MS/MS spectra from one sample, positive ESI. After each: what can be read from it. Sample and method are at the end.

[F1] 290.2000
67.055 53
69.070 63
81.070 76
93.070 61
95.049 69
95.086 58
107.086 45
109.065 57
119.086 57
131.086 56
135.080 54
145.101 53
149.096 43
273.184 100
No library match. Formula: undetermined. Fragments with one fitting formula: 95.086 C7H11+, 81.070 C6H9+, 69.070 C5H9+, 67.055 C5H7+. Retention time: 3.0 min.

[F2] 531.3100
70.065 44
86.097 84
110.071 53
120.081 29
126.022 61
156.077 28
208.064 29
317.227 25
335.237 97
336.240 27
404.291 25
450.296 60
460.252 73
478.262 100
Ion formula probably C26H47N2O7S+. Retention time: 3.0 min.
Peaks:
478.262 C26H40NO5S+ (loss of 2 H2O + NH3)
460.252 C26H38NO4S+ (loss of H9NO3)
450.296 C26H42O6+•
404.291 C25H40O4+•
208.064 C7H14NO4S+
126.022 C2H8NO3S+
120.081 C8H10N+
86.097 C5H12N+
70.065 C4H8N+
Chance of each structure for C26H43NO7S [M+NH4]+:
7-oxo-taurodeoxycholate, CC(CCC(=O)NCCS(=O)(=O)O)C1CCC2C3C(=O)CC4CC(O)CCC4(C)C3CC(O)C12C, p=0.39
none of these, p=0.61

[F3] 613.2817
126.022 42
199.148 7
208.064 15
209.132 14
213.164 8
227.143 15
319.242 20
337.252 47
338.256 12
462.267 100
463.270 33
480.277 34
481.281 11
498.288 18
[M+NH4]+ of C26H45NO10S2; a weak lead is 3-Sulfocholyltaurine, CC(CCC(=O)NCCS(=O)(=O)O)C1CCC2C3C(O)CC4CC(OS(=O)(=O)O)CCC4(C)C3CC(O)C12C or something close to it. Retention time: 3.0 min.
Peaks:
227.143 C16H19O+
213.164 C16H21+
208.064 C7H14NO4S+
199.148 C15H19+
126.022 C2H8NO3S+
Chance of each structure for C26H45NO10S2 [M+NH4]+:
3-Sulfocholyltaurine, CC(CCC(=O)NCCS(=O)(=O)O)C1CCC2C3C(O)CC4CC(OS(=O)(=O)O)CCC4(C)C3CC(O)C12C, p=0.28
CC(CCC(=O)NCCS(=O)(=O)O)C1CCC2C3C(OS(=O)(=O)O)CC4CC(O)CCC4(C)C3CC(O)C12C, p=0.14
CC(CCC(=O)NCCS(=O)(=O)O)C1CCC2C3C(O)CC4CC(O)CCC4(C)C3CC(OS(=O)(=O)O)C12C (in silico), p=0.03
none of these, p=0.55

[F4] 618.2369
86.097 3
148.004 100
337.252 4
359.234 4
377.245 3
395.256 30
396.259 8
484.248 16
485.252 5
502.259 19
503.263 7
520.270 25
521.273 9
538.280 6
[M+Na]+ of C26H45NO10S2; a weak lead is 3-Sulfocholyltaurine, CC(CCC(=O)NCCS(=O)(=O)O)C1CCC2C3C(O)CC4CC(OS(=O)(=O)O)CCC4(C)C3CC(O)C12C or something close to it. Likely class: Steroids and steroid derivatives. Retention time: 3.0 min.
Peaks:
538.280 C26H45NNaO7S+ (loss of SO3)
520.270 C26H43NNaO6S+ (loss of H2O4S)
Chance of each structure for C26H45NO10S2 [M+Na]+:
3-Sulfocholyltaurine, CC(CCC(=O)NCCS(=O)(=O)O)C1CCC2C3C(O)CC4CC(OS(=O)(=O)O)CCC4(C)C3CC(O)C12C, p=0.14
CC(CCC(=O)NCCS(=O)(=O)O)C1CCC2C3C(OS(=O)(=O)O)CC4CC(O)CCC4(C)C3CC(O)C12C, p=0.09
CC(CCC(=O)NCCS(=O)(=O)O)C1CCC2C3C(OS(=O)(=O)O)C(O)C4CC(O)CCC4(C)C3CCC12C, p=0.07
none of these, p=0.70

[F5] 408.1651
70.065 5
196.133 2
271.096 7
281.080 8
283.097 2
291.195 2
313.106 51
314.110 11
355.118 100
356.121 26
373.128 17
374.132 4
Tentatively COc1cc(CCC(=O)O)cc(-c2cc(CCC(=O)O)cc(OC)c2O)c1O (C20H22O8, [M+NH4]+). Retention time: 3.0 min.
Peaks:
373.128 C20H21O7+ (loss of H2O + NH3)
355.118 C20H19O6+ (loss of 2 H2O + NH3)
313.106 C18H17O5+ (loss of C2H9NO3)
281.080 C17H13O4+ (loss of C3H13NO4)
271.096 C16H15O4+ (loss of C4H11NO4)
Chance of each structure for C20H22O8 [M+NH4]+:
COc1cc(CCC(=O)O)cc(-c2cc(CCC(=O)O)cc(OC)c2O)c1O, p=0.64
none of these, p=0.36

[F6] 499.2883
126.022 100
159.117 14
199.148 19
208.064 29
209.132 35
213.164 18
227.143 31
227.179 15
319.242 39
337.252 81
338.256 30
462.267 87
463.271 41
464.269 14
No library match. Formula: undetermined. Fragments with one fitting formula: 159.117 C12H15+. Retention time: 3.1 min.

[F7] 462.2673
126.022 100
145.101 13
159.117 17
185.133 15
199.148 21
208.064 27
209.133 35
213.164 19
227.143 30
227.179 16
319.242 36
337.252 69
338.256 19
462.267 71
Ion formula probably C26H40NO4S+. Retention time: 3.1 min.
Peaks:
462.267 C26H40NO4S+ precursor
337.252 C24H33O+ (loss of C2H7NO3S)
319.242 C24H31+ (loss of C2H9NO4S)
227.179 C17H23+
227.143 C16H19O+
213.164 C16H21+
209.133 C16H17+
208.064 C7H14NO4S+
199.148 C15H19+
185.133 C14H17+
159.117 C12H15+
145.101 C11H13+
126.022 C2H8NO3S+

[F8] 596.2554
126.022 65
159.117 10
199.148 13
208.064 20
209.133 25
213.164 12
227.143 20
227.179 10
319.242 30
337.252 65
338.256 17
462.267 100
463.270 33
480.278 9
[M+H]+ of C26H45NO10S2; a weak lead is 3-Sulfocholyltaurine, CC(CCC(=O)NCCS(=O)(=O)O)C1CCC2C3C(O)CC4CC(OS(=O)(=O)O)CCC4(C)C3CC(O)C12C or something close to it. Likely class: Steroids and steroid derivatives. Retention time: 3.1 min.
Peaks:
337.252 C24H33O+
319.242 C24H31+
227.179 C17H23+
227.143 C16H19O+
213.164 C16H21+
209.133 C16H17+
208.064 C7H14NO4S+
199.148 C15H19+
159.117 C12H15+
126.022 C2H8NO3S+
Chance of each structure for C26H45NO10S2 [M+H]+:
3-Sulfocholyltaurine, CC(CCC(=O)NCCS(=O)(=O)O)C1CCC2C3C(O)CC4CC(OS(=O)(=O)O)CCC4(C)C3CC(O)C12C, p=0.40
CC(CCC(=O)NCCS(=O)(=O)O)C1CCC2C3C(OS(=O)(=O)O)CC4CC(O)CCC4(C)C3CC(O)C12C, p=0.13
CC(CCC(=O)NCCS(=O)(=O)O)C1CCC2C3C(OS(=O)(=O)O)C(O)C4CC(O)CCC4(C)C3CCC12C, p=0.06
none of these, p=0.41

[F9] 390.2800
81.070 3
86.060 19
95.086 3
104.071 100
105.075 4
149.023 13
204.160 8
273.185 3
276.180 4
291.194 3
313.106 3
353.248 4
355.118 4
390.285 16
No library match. Formula: undetermined. Fragments with one fitting formula: 104.071 C4H10NO2+, 86.060 C4H8NO+. Retention time: 3.1 min.

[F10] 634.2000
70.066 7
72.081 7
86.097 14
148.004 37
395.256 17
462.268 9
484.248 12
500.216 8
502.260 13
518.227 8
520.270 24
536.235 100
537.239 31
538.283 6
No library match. Formula: undetermined. Fragments with one fitting formula: 86.097 C5H12N+, 72.081 C4H10N+, 70.066 C4H8N+. Retention time: 3.1 min.

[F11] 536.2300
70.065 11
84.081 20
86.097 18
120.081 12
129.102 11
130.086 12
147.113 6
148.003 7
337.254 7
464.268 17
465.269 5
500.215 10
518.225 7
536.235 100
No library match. Formula: undetermined. Fragments with one fitting formula: 130.086 C6H12NO2+, 120.081 C8H10N+, 86.097 C5H12N+, 84.081 C5H10N+, 70.065 C4H8N+. Often a marker: 120.081 (phenylalanine immonium), 86.097 (leucine or isoleucine immonium), 84.081 (lysine or pipecolate immonium); isomers are possible. Retention time: 3.1 min.

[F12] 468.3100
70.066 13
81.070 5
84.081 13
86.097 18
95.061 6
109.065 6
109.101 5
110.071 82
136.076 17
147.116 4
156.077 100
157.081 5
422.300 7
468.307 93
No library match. Formula: undetermined. Fragments with one fitting formula: 109.065 C7H9O+, 95.061 C5H7N2+, 86.097 C5H12N+, 84.081 C5H10N+, 81.070 C6H9+, 70.066 C4H8N+. Often a marker: 86.097 (leucine or isoleucine immonium); isomers are possible. Retention time: 3.1 min.

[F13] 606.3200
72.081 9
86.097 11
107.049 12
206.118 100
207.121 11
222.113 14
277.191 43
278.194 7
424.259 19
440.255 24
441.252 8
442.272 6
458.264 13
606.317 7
Ion formula probably C34H44N3O7+. Retention time: 3.1 min.
Peaks:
606.317 C34H44N3O7+ precursor
458.264 C25H36N3O5+ (loss of C9H8O2)
442.272 C25H36N3O4+ (loss of C9H8O3)
441.252 C29H33N2O2+ (loss of C5H11NO5)
440.255 C25H34N3O4+ (loss of C9H10O3)
424.259 C25H34N3O3+ (loss of C9H10O4)
277.191 C16H25N2O2+
222.113 C12H16NO3+
206.118 C12H16NO2+
107.049 C7H7O+
86.097 C5H12N+
72.081 C4H10N+
Chance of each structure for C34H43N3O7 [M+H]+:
O=C(CCc1ccc(O)cc1)NCCCCN(CCCNC(=O)CCc1ccc(O)cc1)C(=O)CCc1ccc(O)c(O)c1 (in silico), p=0.06
O=C(CCc1ccc(O)c(O)c1)NCCCCN(CCCNC(=O)CCc1ccc(O)cc1)C(=O)CCc1ccc(O)cc1 (in silico), p=0.04
none of these, p=0.90

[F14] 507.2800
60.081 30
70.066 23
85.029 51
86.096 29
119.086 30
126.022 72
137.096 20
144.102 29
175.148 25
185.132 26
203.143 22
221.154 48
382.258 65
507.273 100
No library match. Formula: undetermined. Fragments with one fitting formula: 119.086 C9H11+, 86.096 C5H12N+, 85.029 C4H5O2+, 70.066 C4H8N+, 60.081 C3H10N+. Often a marker: 86.096 (leucine or isoleucine immonium), 85.029 (the acylcarnitine marker), 70.066 (proline immonium); isomers are possible. Retention time: 3.1 min.

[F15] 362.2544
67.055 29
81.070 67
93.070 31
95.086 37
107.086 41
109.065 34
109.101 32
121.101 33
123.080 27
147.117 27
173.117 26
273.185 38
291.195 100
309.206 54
[M+NH4]+ of C18H32O6; a weak lead is delta14-9-PhytoF, CCC(O)C=CC(O)C1CC(O)C(CCCCCCCC(=O)O)O1 or something close to it. Retention time: 3.1 min.
Peaks:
309.206 C18H29O4+ (loss of 2 H2O + NH3)
291.195 C18H27O3+ (loss of H9NO3)
273.185 C18H25O2+ (loss of H11NO4)
173.117 C9H17O3+ (loss of C9H19NO3)
147.117 C11H15+
123.080 C8H11O+
121.101 C9H13+
109.101 C8H13+
109.065 C7H9O+
107.086 C8H11+
95.086 C7H11+
93.070 C7H9+
81.070 C6H9+
67.055 C5H7+
Chance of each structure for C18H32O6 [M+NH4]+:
delta14-10-PhytoF, CCC(O)C=CC1OC(C(O)CCCCCCCC(=O)O)CC1O, p=0.13
delta14-9-PhytoF, CCC(O)C=CC(O)C1CC(O)C(CCCCCCCC(=O)O)O1, p=0.09
delta10-13-PhytoF, CCC1OC(C(O)C=CC(O)CCCCCCCC(=O)O)CC1O, p=0.04
FA 18:2+4O, CCC(O)C1CC(O)C(C=CC(O)CCCCCCCC(=O)O)O1, p=0.04
none of these, p=0.70

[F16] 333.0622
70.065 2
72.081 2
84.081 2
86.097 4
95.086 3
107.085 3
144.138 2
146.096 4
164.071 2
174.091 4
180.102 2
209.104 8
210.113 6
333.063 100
[M+Na]+ of C12H14N4O4S, probably Sulfadimethoxine, COc1cc(NS(=O)(=O)c2ccc(N)cc2)nc(OC)n1. This ion alone may not settle the call. Retention time: 3.1 min.
Peaks:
333.063 C12H14N4NaO4S+ precursor
209.104 C9H13N4O2+ (loss of C3HNaO2S)
180.102 C10H14NO2+ (loss of C2N3NaO2S)
174.091 C11H12NO+ (loss of CH2N3NaO3S)
164.071 C9H10NO2+ (loss of C3H4N3NaO2S)
146.096 C10H12N+ (loss of C2H2N3NaO4S)
107.085 C8H11+
95.086 C7H11+
84.081 C5H10N+
72.081 C4H10N+
70.065 C4H8N+

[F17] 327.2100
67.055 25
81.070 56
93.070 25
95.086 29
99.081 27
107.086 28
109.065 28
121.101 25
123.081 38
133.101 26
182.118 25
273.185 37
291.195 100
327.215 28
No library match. Formula: undetermined. Fragments with one fitting formula: 133.101 C10H13+, 123.081 C8H11O+, 121.101 C9H13+, 107.086 C8H11+, 95.086 C7H11+, 93.070 C7H9+, 81.070 C6H9+, 67.055 C5H7+. Retention time: 3.1 min.

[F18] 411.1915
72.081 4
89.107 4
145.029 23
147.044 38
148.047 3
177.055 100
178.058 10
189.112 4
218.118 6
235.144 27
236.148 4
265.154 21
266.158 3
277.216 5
[M+H]+ of C23H26N2O5, probably COc1cc(C=CC(=O)NCCCCNC(=O)C=Cc2ccc(O)cc2)ccc1O. Likely class: Cinnamic acids and derivatives. Retention time: 3.1 min.
Peaks:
265.154 C14H21N2O3+ (loss of C9H6O2)
235.144 C13H19N2O2+ (piece *NCCCCNC(=O)C=Cc1ccc(O)cc1)
218.118 C13H16NO2+ (piece *CCCCNC(=O)C=Cc1ccc(O)cc1)
177.055 C10H9O3+ feruloyl acylium
147.044 C9H7O2+ coumaroyl acylium
145.029 C9H5O2+
89.107 C4H13N2+
Chance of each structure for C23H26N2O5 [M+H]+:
COc1cc(C=CC(=O)NCCCCNC(=O)C=Cc2ccc(O)cc2)ccc1O, p=0.72
Coumaroyl feruloylputrescine, COc1cc(C=CC(=O)N(CCCCN)C(=O)C=Cc2ccc(O)cc2)ccc1O, p=0.04
none of these, p=0.24

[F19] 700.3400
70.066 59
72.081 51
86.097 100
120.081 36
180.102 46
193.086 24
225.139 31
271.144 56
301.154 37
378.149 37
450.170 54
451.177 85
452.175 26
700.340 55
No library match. Formula: undetermined. Fragments with one fitting formula: 120.081 C8H10N+, 86.097 C5H12N+, 72.081 C4H10N+, 70.066 C4H8N+. Often a marker: 120.081 (phenylalanine immonium), 86.097 (leucine or isoleucine immonium), 70.066 (proline immonium); isomers are possible. Retention time: 3.2 min.

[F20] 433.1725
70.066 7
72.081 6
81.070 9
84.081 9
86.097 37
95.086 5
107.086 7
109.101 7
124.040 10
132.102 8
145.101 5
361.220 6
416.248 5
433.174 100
Tentatively COc1cc(C=CC(=O)NCCCCNC(=O)C=Cc2ccc(O)cc2)ccc1O (C23H26N2O5, [M+Na]+). This ion alone may not settle the call. Retention time: 3.2 min.
Peaks:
433.174 C23H26N2NaO5+ precursor
145.101 C11H13+
132.102 C6H14NO2+
124.040 C6H6NO2+
109.101 C8H13+
107.086 C8H11+
95.086 C7H11+
86.097 C5H12N+
84.081 C5H10N+
81.070 C6H9+
72.081 C4H10N+
70.066 C4H8N+

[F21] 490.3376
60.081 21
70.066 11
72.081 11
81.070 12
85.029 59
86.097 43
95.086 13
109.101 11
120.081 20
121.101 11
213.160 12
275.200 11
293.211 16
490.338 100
Tentatively the lipid CAR 18:1;O4 (C25H47NO8, [M+H]+). A better scan would help confirm this. Retention time: 3.2 min.
Peaks:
490.338 C25H48NO8+ precursor
121.101 C9H13+
120.081 C8H10N+
109.101 C8H13+
95.086 C7H11+
86.097 C5H12N+
85.029 C4H5O2+
81.070 C6H9+
72.081 C4H10N+
70.066 C4H8N+
60.081 C3H10N+

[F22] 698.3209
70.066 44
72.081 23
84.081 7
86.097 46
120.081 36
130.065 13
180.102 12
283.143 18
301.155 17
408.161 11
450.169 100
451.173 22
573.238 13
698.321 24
Likely formula C35H47N5O8S ([M+H]+, ion C35H48N5O8S+). A better scan would help confirm this. Retention time: 3.2 min.
Peaks:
698.321 C35H48N5O8S+ precursor
573.238 C28H37N4O7S+ (loss of C7H11NO)
450.169 C21H28N3O6S+
180.102 C10H14NO2+
130.065 C9H8N+
120.081 C8H10N+
86.097 C5H12N+
84.081 C5H10N+
72.081 C4H10N+
70.066 C4H8N+

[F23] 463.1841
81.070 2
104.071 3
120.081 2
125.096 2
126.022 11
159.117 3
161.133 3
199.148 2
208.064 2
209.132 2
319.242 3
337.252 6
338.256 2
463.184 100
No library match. Formula: undetermined. Fragments with one fitting formula: 161.133 C12H17+, 159.117 C12H15+, 120.081 C8H10N+, 104.071 C4H10NO2+, 81.070 C6H9+. Often a marker: 120.081 (phenylalanine immonium); isomers are possible. Retention time: 3.2 min.

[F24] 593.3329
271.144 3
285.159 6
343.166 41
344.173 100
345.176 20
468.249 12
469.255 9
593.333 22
Likely formula C33H44N4O6 ([M+H]+, ion C33H45N4O6+). Likely class: Tetrapyrroles and derivatives. Retention time: 3.2 min.
Peaks:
593.333 C33H45N4O6+ precursor
468.249 C26H34N3O5+ (loss of C7H11NO)
344.173 C19H24N2O4+•
343.166 C19H23N2O4+
285.159 C17H21N2O2+
Chance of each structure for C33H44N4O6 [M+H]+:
CCC1=C(C)C(Cc2[nH]c(C=C3N=C(CC4NC(=O)C(C)C4CC)C(C)=C3CCC(=O)O)c(CCC(=O)O)c2C)NC1=O (in silico), p=0.16
none of these, p=0.84

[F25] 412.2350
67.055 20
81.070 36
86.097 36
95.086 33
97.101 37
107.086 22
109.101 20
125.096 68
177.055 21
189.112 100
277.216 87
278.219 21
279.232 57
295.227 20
Ion formula probably C18H38NO7S+. A better scan would help confirm this. Retention time: 3.2 min.
Peaks:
189.112 C9H17O4+
177.055 C10H9O3+
125.096 C8H13O+
109.101 C8H13+
107.086 C8H11+
97.101 C7H13+
95.086 C7H11+
81.070 C6H9+
67.055 C5H7+

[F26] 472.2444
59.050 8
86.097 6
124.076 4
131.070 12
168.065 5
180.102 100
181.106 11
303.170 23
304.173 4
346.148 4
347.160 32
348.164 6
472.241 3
Ion formula probably C25H34N3O6+. The call may need more than this one scan. Retention time: 3.2 min.
Peaks:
472.241 C25H34N3O6+ precursor
347.160 C18H23N2O5+ (loss of C7H11NO)
303.170 C17H23N2O3+ (loss of C8H11NO3)
180.102 C10H14NO2+
168.065 C8H10NO3+
131.070 C6H11O3+
124.076 C7H10NO+
86.097 C5H12N+
59.050 C3H7O+
Chance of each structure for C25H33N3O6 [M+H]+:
O=C(C=Cc1ccc(O)c(O)c1)NCCCCNCCCNC(=O)CCc1ccc(O)c(O)c1, p=0.10
NCCCCN(CCCNC(=O)CCc1ccc(O)c(O)c1)C(=O)C=Cc1ccc(O)c(O)c1 (in silico), p=0.03
none of these, p=0.87

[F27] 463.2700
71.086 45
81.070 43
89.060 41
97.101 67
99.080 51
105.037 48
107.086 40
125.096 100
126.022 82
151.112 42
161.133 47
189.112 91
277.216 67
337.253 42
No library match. Formula: undetermined. Fragments with one fitting formula: 161.133 C12H17+, 151.112 C10H15O+, 125.096 C8H13O+, 107.086 C8H11+, 97.101 C7H13+, 89.060 C4H9O2+, 81.070 C6H9+, 71.086 C5H11+. Often a marker: 89.060 (polyethylene glycol unit); isomers are possible. Retention time: 3.2 min.

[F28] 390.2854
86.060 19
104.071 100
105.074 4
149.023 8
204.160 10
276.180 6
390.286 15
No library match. Candidate ion formulas, none certain: C20H40NO6+ (90% of fragment height). Under C20H40NO6+: assigned ions: 276.180 C13H26NO5+, 204.160 C10H22NO3+, 149.023 C8H5O3+, 104.071 C4H10NO2+, 86.060 C4H8NO+. Retention time: 3.2 min.

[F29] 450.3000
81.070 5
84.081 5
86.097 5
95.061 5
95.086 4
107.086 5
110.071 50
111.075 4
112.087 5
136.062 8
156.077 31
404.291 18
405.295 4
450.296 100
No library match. Formula: undetermined. Fragments with one fitting formula: 107.086 C8H11+, 95.086 C7H11+, 95.061 C5H7N2+, 86.097 C5H12N+, 84.081 C5H10N+, 81.070 C6H9+. Retention time: 3.3 min.

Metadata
Organism: Mus musculus
MS platform: Q Exactive
Preparation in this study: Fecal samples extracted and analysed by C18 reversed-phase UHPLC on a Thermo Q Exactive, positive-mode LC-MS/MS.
This injection: medium: regular chow diet; method: C18 RP UHPLC, Q Exactive, positive mode; time: day 2 of sleep disruption; latitude and longitude as deposited: 42.06 N, 87.67 W; treatment: sleep disruption; material: feces; strain: C57BL/6N
Data set: ONR MouseStudy
Keywords: Sleep Disruption
Repository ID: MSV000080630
